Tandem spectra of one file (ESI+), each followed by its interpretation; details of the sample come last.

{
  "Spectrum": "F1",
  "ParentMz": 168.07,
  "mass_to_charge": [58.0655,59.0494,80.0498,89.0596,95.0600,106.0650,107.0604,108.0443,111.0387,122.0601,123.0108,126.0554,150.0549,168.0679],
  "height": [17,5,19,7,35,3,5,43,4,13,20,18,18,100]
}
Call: By mass alone: 107.0604 C6H7N2+, 106.0650 C7H8N+, 95.0600 C5H7N2+, 89.0596 C4H9O2+, 59.0494 C3H7O+, 58.0655 C3H8N+. Often a marker: 89.0596 (polyethylene glycol unit); isomers are possible. No formula scored well. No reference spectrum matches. RT = 8.0 min

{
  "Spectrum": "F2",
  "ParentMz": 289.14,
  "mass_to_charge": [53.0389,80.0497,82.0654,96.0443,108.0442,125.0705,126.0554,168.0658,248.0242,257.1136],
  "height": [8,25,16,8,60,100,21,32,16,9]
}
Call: By mass alone: 168.0658 C8H10NO3+, 126.0554 C6H8NO2+, 108.0442 C6H6NO+, 96.0443 C5H6NO+, 82.0654 C5H8N+, 80.0497 C5H6N+, 53.0389 C4H5+. No formula scored well. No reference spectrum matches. RT = 8.0 min

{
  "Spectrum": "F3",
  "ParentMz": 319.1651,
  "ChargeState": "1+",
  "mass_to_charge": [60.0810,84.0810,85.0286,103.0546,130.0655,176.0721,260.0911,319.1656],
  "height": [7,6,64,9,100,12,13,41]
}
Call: By mass alone: 130.0655 C9H8N+, 103.0546 C8H7+, 85.0286 C4H5O2+, 84.0810 C5H10N+, 60.0810 C3H10N+. Often a marker: 130.0655 (indole methylene), 85.0286 (the acylcarnitine marker); isomers are possible. No formula scored well. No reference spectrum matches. RT = 8.0 min

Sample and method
Organism or sample type: Homo sapiens
Acquired on: Q Exactive
Preparation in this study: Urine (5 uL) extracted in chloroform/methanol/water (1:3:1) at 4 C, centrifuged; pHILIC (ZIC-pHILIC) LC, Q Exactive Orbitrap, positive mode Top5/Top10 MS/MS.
Material: urine
Method: pHILIC, Q Exactive, positive mode MS/MS
Extract: chloroform/methanol/water (1:3:1)
Smoking: NonSmoker
Clinical group: resistant hypertension patients
Data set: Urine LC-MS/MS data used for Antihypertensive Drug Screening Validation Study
